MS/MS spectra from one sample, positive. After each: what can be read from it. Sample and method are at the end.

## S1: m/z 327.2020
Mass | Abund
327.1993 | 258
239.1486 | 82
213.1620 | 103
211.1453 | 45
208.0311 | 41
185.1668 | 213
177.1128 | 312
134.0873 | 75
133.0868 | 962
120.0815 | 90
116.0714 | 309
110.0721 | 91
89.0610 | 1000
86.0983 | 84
[M+H]+ of C14H30O8: heptaethylene glycol, OCCOCCOCCOCCOCCOCCOCCO. This scan alone may not settle the call. Retention time: 2.4 min.
Fragment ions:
- 89.0610 = C4H9O2+
- 133.0868 = C6H13O3+
- 177.1128 = C8H17O4+
Ranked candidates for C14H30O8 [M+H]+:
- heptaethylene glycol, OCCOCCOCCOCCOCCOCCOCCO: 93%
- something else: 7%

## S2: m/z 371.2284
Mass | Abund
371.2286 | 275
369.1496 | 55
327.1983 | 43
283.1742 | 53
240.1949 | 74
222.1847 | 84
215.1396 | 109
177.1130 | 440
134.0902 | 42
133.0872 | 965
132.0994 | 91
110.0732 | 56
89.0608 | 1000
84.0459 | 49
Tentative composition C16H35O9+. This scan alone may not settle the call. Retention time: 2.4 min.
Fragment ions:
- 89.0608 = C4H9O2+
- 133.0872 = C6H13O3+
- 177.1130 = C8H17O4+
- 371.2286 = C16H35O9+ (precursor)

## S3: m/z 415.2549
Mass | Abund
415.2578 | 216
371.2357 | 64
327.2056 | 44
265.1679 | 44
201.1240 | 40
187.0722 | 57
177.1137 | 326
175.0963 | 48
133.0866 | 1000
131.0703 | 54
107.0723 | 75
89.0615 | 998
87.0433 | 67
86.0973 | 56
[M+H]+ of C18H38O10, probably Nonaethylene glycol, OCCOCCOCCOCCOCCOCCOCCOCCOCCO. Likely class: Organooxygen compounds. This scan alone may not settle the call. Retention time: 2.4 min.
Fragment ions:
- 131.0703 = C6H11O3+
- 133.0866 = C6H13O3+
- 177.1137 = C8H17O4+
- 415.2578 = C18H39O10+ (precursor)
Ranked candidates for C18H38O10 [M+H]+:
- Nonaethylene glycol, OCCOCCOCCOCCOCCOCCOCCOCCOCCO: 80%
- something else: 20%

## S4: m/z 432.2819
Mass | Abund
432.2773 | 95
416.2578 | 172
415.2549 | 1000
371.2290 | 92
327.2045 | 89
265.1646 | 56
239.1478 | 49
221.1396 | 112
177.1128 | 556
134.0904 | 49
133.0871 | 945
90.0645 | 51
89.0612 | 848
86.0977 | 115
[M+NH4]+ of C18H38O10; best candidate, uncertain: Nonaethylene glycol, OCCOCCOCCOCCOCCOCCOCCOCCOCCO. Likely class: Organooxygen compounds. Retention time: 2.4 min.
Fragment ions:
- 89.0612 = C4H9O2+
- 133.0871 = C6H13O3+
- 177.1128 = C8H17O4+
- 221.1396 = C10H21O5+
- 327.2045 = C14H31O8+
- 371.2290 = C16H35O9+ loss of C2H7NO
- 415.2549 = C18H39O10+ loss of NH3
Ranked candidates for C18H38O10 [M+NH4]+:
- Nonaethylene glycol, OCCOCCOCCOCCOCCOCCOCCOCCOCCO: 56%
- something else: 44%

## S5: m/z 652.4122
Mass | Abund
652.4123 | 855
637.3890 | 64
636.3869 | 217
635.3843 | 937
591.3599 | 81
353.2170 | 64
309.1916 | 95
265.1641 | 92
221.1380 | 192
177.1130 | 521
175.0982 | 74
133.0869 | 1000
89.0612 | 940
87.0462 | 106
[M+NH4]+ of C28H58O15, probably HO-PEG14-OH, OCCOCCOCCOCCOCCOCCOCCOCCOCCOCCOCCOCCOCCOCCO. Retention time: 2.6 min.
Fragment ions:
- 89.0612 = C4H9O2+
- 133.0869 = C6H13O3+
- 175.0982 = C8H15O4+
- 177.1130 = C8H17O4+
- 309.1916 = C14H29O7+
- 353.2170 = C16H33O8+
- 591.3599 = C26H55O14+ loss of C2H7NO
- 652.4123 = C28H62NO15+ (precursor)
Ranked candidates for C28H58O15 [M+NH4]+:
- HO-PEG14-OH, OCCOCCOCCOCCOCCOCCOCCOCCOCCOCCOCCOCCOCCOCCO: 85%
- something else: 15%

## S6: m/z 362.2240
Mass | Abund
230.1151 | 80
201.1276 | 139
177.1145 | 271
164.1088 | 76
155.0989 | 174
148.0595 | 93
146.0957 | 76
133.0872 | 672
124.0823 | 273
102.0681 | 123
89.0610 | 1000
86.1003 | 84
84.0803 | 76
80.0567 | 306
Small ions: 164.1088 C10H14NO+, 133.0872 C6H13O3+, 89.0610 C4H9O2+, 84.0803 C5H10N+. Formula: undetermined. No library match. Retention time: 2.7 min.

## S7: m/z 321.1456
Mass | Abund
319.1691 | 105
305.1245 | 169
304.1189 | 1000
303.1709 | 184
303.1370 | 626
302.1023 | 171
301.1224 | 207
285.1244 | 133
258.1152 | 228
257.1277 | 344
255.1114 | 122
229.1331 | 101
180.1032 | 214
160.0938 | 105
Tentative composition C16H21N2O5+. Retention time: 2.7 min.
Fragment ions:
- 180.1032 = C10H14NO2+
- 255.1114 = C12H17NO5+•
- 257.1277 = C12H19NO5+•
- 258.1152 = C15H16NO3+ loss of CH5NO2
- 285.1244 = C16H17N2O3+ loss of 2 H2O
- 303.1370 = C16H19N2O4+ loss of H2O
- 304.1189 = C16H18NO5+ loss of NH3

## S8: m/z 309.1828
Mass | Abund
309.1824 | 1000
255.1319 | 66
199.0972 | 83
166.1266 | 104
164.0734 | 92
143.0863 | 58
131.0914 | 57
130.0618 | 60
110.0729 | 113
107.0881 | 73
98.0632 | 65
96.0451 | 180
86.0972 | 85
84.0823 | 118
Small ions: 143.0863 C11H11+, 96.0451 C5H6NO+, 86.0972 C5H12N+. Formula: undetermined. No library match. Retention time: 2.7 min.

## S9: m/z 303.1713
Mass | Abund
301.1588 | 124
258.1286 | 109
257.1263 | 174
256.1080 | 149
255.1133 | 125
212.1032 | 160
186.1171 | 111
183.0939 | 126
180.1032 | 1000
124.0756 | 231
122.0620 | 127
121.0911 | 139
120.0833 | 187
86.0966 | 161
C17H23N2O3+; most likely C17H22N2O3 as [M+H]+. No structure assigned. Retention time: 2.7 min.
Fragment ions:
- 86.0966 = C5H12N+
- 124.0756 = C7H10NO+
- 180.1032 = C10H14NO2+
- 186.1171 = C12H14N2+•
- 255.1133 = C15H15N2O2+ loss of C2H8O

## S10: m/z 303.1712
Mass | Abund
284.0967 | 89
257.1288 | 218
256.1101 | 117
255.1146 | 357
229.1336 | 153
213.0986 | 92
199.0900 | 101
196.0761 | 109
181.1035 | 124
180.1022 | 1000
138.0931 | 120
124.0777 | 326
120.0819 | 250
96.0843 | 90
C17H23N2O3+; most likely C17H22N2O3 as [M+H]+. No structure assigned. Retention time: 2.7 min.
Fragment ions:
- 120.0819 = C8H10N+
- 138.0931 = C8H12NO+
- 180.1022 = C10H14NO2+
- 229.1336 = C14H17N2O+ loss of C3H6O2
- 255.1146 = C15H15N2O2+ loss of C2H8O
- 256.1101 = C16H16O3+•
- 257.1288 = C15H17N2O2+ loss of C2H6O

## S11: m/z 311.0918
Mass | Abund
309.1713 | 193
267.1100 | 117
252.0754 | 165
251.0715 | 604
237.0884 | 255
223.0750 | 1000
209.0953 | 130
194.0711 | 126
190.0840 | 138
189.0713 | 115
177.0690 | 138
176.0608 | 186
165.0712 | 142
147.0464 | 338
Precursor loses C2H4O2 to 251.0715. Formula: undetermined. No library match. Retention time: 2.8 min.

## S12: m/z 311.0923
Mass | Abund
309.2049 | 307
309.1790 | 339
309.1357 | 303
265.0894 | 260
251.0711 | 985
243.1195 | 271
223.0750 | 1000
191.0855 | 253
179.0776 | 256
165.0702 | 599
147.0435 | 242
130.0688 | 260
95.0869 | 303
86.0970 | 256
Precursor loses C2H4O2 to 251.0711. Small ions: 95.0869 C7H11+, 86.0970 C5H12N+. Formula: undetermined. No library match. Retention time: 2.8 min.

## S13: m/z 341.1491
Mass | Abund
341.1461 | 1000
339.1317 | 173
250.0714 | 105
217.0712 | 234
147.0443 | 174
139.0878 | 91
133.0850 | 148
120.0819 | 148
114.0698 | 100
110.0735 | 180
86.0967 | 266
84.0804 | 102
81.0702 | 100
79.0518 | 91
Small ions: 139.0878 C7H11N2O+, 120.0819 C8H10N+, 86.0967 C5H12N+, 84.0804 C5H10N+, 81.0702 C6H9+. Formula: undetermined. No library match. Retention time: 2.8 min.

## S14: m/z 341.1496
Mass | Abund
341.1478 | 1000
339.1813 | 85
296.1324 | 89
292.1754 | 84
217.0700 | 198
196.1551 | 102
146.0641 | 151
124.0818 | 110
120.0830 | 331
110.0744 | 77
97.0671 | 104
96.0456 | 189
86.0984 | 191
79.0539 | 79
Tentative composition C17H22N2NaO4+. This ion alone may not settle the call. Retention time: 2.8 min.

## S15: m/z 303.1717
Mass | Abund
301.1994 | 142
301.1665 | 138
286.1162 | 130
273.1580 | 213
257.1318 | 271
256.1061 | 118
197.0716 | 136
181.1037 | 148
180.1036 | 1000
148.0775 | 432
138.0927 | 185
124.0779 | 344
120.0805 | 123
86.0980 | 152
Tentative composition C17H23N2O3+. Retention time: 2.8 min.

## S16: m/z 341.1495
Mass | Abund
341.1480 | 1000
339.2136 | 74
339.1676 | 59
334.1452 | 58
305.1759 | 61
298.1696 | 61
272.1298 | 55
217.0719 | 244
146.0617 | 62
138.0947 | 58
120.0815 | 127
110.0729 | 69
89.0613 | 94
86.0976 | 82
Small ions: 120.0815 C8H10N+, 86.0976 C5H12N+. Formula: undetermined. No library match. Retention time: 2.8 min.

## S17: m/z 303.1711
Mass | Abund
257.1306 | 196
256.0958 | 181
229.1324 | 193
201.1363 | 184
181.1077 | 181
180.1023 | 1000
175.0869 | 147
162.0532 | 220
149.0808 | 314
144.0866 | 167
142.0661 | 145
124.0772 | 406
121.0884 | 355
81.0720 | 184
Tentative composition C17H23N2O3+. Retention time: 2.8 min.

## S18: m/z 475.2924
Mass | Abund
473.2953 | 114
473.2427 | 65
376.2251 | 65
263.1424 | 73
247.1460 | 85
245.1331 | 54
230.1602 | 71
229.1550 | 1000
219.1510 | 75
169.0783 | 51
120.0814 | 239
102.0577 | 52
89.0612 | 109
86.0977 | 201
C25H39N4O5+; most likely C25H38N4O5 as [M+H]+. No structure assigned. Retention time: 2.8 min.
Fragment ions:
- 86.0977 = C5H12N+
- 120.0814 = C8H10N+
- 219.1510 = C13H19N2O+
- 229.1550 = C11H21N2O3+
- 245.1331 = C19H17+
- 247.1460 = C14H19N2O2+
- 376.2251 = C20H30N3O4+ loss of C5H9NO
Ranked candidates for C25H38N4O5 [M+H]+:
- CCC(C)C(NC(=O)C1CCCN1C(=O)C(Cc1ccccc1)NC(=O)C(N)C(C)C)C(=O)O (in silico): 8%
- CCC(C)C(NC(=O)C1CCCN1C(=O)C(NC(=O)C(N)Cc1ccccc1)C(C)C)C(=O)O (in silico): 4%
- something else: 88%

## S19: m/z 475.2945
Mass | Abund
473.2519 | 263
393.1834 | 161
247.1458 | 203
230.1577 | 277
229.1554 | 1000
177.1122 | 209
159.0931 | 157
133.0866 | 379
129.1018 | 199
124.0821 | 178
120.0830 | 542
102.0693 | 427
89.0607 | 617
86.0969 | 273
C25H39N4O5+; most likely C25H38N4O5 as [M+H]+. No structure assigned. This scan alone may not settle the call. Retention time: 2.8 min.
Fragment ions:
- 86.0969 = C5H12N+
- 159.0931 = C10H11N2+
- 229.1554 = C11H21N2O3+
- 247.1458 = C14H19N2O2+
Ranked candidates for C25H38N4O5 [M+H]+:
- CCC(C)C(NC(=O)C1CCCN1C(=O)C(Cc1ccccc1)NC(=O)C(N)C(C)C)C(=O)O (in silico): 7%
- CCC(C)C(NC(=O)C1CCCN1C(=O)C(NC(=O)C(N)Cc1ccccc1)C(C)C)C(=O)O (in silico): 3%
- something else: 90%

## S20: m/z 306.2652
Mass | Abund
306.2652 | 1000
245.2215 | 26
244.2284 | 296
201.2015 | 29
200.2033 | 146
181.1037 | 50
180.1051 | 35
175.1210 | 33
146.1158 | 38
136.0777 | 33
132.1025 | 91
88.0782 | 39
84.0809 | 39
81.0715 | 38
Tentative composition C16H36NO4+. This scan alone may not settle the call. Retention time: 2.9 min.
Fragment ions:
- 84.0809 = C5H10N+
- 132.1025 = C6H14NO2+
- 244.2284 = C14H30NO2+ loss of C2H6O2
- 306.2652 = C16H36NO4+ (precursor)

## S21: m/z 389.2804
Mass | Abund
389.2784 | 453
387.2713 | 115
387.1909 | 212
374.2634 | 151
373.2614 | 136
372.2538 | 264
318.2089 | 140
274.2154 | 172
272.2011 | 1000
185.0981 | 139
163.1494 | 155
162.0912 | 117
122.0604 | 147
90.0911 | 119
Tentative composition C23H37N2O3+. Retention time: 3.0 min.
Fragment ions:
- 90.0911 = C4H12NO+
- 122.0604 = C7H8NO+
- 163.1494 = C12H19+
- 185.0981 = C13H13O+
- 272.2011 = C18H26NO+
- 318.2089 = C19H28NO3+ loss of C4H9N
- 372.2538 = C23H34NO3+ loss of NH3
- 373.2614 = C23H35NO3+•
- 389.2784 = C23H37N2O3+ (precursor)
Ranked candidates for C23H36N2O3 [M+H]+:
- o-Hydroxyfinasteride, CC(C)(CO)NC(=O)C1CCC2C3CCC4NC(=O)C=CC4(C)C3CCC12C: 31%
- COc1ccc2c(c1)C1CC(OC(=O)C(N)C(C)C)C(CC(C)C)CN1CC2: 3%
- something else: 66%

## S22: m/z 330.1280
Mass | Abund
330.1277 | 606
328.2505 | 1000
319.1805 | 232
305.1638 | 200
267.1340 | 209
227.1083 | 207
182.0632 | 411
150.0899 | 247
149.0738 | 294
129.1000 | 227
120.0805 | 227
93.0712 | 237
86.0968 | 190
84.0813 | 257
Composition C17H20N3O2S+; not identified further. Retention time: 3.0 min.

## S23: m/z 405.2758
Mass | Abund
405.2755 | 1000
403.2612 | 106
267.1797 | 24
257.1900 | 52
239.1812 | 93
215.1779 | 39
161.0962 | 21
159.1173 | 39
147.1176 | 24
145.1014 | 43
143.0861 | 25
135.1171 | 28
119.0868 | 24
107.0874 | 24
Formula candidates: C23H37N2O4+, score 0.65. Top candidate: [M+H]+ of C23H36N2O4. Assuming C23H37N2O4+: peaks explained: 257.1900 C18H25O+, 239.1812 C18H23+, 215.1779 C11H23N2O2+, 161.0962 C11H13O+, 159.1173 C12H15+, 147.1176 C11H15+, 145.1014 C11H13+, 143.0861 C11H11+, 135.1171 C10H15+, 119.0868 C9H11+. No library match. Retention time: 3.0 min.

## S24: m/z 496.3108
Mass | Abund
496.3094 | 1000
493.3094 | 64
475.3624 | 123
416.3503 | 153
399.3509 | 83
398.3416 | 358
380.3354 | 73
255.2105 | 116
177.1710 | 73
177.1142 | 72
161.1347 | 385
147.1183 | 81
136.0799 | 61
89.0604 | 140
Tentative composition C27H46NO5S+. Retention time: 3.0 min.

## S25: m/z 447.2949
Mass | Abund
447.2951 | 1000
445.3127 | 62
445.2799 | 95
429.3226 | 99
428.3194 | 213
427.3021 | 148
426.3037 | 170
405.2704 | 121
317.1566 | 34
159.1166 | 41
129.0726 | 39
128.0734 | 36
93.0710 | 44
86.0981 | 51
Small ions: 93.0710 C7H9+. Formula: undetermined. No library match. Retention time: 3.0 min.

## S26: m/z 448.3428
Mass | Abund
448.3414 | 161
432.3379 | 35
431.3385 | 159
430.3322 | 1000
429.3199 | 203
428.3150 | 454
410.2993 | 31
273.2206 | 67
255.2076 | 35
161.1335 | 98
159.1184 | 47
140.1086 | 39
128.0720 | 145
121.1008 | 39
Tentative composition C27H46NO4+. The call may need more than this one scan. Retention time: 3.1 min.
Fragment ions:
- 128.0720 = C6H10NO2+
- 159.1184 = C12H15+
- 161.1335 = C12H17+
- 430.3322 = C27H44NO3+ loss of H2O
- 448.3414 = C27H46NO4+ (precursor)

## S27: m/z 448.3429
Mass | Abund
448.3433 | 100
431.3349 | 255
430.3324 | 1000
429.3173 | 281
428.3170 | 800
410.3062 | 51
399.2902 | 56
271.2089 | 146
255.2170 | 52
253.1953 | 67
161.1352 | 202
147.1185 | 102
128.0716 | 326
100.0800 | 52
Composition C27H46NO4+; not identified further. Retention time: 3.1 min.

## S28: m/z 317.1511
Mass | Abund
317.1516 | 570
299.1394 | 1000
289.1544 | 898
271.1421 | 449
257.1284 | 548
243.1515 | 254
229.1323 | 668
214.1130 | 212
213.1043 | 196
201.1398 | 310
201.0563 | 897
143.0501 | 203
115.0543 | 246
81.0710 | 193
C17H21N2O4+; most likely C17H20N2O4 as [M+H]+. No structure assigned. Retention time: 3.1 min.

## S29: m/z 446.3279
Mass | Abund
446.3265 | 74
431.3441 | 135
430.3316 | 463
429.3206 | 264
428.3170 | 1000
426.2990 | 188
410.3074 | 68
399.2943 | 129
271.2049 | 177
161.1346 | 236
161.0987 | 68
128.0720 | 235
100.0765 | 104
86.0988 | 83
Composition C27H44NO4+; not identified further. This scan alone may not settle the call. Retention time: 3.1 min.

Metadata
Organism or sample type: Homo sapiens
Mass spectrometer: maXis
Study design: Fecal samples from American Gut participants were profiled by untargeted LC-MS/MS to demonstrate feature-based molecular networking. Participants are grouped by how many types of plants they eat per week, and other lifestyle factors are recorded.
Preparation in this study: Fecal extracts analysed by untargeted LC-MS/MS on a Bruker maXis qTOF mass spectrometer.
Material: feces
Plant types per week: fewer than 5
Method: maXis qTOF LC-MS/MS
Study: Feature-Based Molecular Networking Workshop - American Gut subset with metadata for plant consumption
